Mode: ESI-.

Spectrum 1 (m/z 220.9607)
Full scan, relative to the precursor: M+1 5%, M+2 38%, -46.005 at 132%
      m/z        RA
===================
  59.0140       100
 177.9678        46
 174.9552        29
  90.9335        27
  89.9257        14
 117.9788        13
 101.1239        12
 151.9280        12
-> Reads as inorganic or metal-containing ion. (p = 0.80). It comes off at 179 s. CE 40.

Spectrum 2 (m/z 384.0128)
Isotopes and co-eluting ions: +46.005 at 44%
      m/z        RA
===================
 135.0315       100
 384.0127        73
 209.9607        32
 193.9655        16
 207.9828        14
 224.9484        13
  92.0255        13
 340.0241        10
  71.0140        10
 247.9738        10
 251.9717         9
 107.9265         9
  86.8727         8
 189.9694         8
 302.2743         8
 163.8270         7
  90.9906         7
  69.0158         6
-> Unknown. It comes off at 183 s. CE 40.

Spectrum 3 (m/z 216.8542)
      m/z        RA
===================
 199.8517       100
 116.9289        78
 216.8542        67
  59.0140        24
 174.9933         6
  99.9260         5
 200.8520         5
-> Reads as inorganic or metal-containing ion. (p = 0.80). It comes off at 185 s. CE 40.

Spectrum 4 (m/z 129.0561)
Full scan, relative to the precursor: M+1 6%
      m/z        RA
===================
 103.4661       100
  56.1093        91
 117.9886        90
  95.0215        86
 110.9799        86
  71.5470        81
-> Best ion formula, uncertain: C6H9O3-. Much of the strong signal is not assigned to this ion. It comes off at 185 s. CE 40.

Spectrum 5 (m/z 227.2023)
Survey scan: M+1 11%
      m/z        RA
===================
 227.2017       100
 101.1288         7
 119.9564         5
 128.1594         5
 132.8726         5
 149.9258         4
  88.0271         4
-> Best ion formula, uncertain: C14H27O2-. It comes off at 185 s. CE 40.

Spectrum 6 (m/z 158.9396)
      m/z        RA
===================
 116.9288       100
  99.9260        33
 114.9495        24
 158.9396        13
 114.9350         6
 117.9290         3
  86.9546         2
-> Reads as inorganic or metal-containing ion. (p = 0.80). It comes off at 185 s. CE 40.

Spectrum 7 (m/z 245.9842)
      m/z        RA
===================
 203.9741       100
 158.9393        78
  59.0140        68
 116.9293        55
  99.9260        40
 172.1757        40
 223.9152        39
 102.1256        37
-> Reads as inorganic or metal-containing ion. (p = 0.80). It comes off at 185 s. CE 40.

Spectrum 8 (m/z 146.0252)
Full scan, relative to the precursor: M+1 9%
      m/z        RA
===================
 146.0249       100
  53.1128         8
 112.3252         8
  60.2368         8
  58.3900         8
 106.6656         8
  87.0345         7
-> Ion formula C8H4NO2-; adduct and structure open. This scan alone may not settle the call. It comes off at 186 s. CE 40.

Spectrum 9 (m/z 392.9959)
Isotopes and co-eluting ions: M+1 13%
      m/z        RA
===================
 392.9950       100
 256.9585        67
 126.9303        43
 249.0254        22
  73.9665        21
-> Reads as inorganic or metal-containing ion. (p = 0.65). It comes off at 186 s. CE 40.

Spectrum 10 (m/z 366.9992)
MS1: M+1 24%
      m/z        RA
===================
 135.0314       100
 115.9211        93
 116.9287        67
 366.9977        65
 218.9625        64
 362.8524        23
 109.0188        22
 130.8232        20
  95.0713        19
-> Reads as inorganic or metal-containing ion. (p = 0.80). It comes off at 188 s. CE 40.

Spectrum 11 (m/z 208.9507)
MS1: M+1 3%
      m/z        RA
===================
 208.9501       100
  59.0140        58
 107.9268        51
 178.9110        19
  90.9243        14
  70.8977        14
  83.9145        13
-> Reads as inorganic or metal-containing ion. (p = 0.80). It comes off at 188 s. CE 40.

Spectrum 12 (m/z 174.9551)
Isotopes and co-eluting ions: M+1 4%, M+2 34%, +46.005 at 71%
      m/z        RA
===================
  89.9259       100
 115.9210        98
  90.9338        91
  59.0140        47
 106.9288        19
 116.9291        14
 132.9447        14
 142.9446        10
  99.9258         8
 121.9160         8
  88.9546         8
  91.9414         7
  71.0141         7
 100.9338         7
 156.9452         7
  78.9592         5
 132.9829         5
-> Reads as inorganic or metal-containing ion. (p = 0.80). It comes off at 190 s. CE 40.

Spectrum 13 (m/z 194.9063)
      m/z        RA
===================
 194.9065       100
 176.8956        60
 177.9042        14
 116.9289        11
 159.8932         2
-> Reads as inorganic or metal-containing ion. (p = 0.80). It comes off at 190 s. CE 40.

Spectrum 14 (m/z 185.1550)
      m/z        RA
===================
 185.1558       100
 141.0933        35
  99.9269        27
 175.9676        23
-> Best ion formula, uncertain: C11H21O2-. The spectrum may be mixed. It comes off at 190 s. CE 40.

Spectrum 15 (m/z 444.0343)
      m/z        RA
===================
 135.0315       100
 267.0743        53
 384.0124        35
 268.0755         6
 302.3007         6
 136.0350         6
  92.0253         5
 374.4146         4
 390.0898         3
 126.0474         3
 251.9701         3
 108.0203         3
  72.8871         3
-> Losses from the precursor: C2H4O2 to 384.0124. It comes off at 192 s. CE 40.

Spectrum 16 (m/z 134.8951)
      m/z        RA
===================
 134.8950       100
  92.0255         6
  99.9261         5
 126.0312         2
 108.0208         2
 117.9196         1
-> Reads as inorganic or metal-containing ion. This scan alone may not settle the call. (p = 0.72). It comes off at 193 s. CE 40.

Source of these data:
Instrument: Thermo Q Exactive HF hybrid Orbitrap
This injection: run type: pooled QC; chromatography: Reversed phase; Thermo Hypersil GOLD aQ (100 x 2.1mm,1.9um); material: Brain cortex
Project: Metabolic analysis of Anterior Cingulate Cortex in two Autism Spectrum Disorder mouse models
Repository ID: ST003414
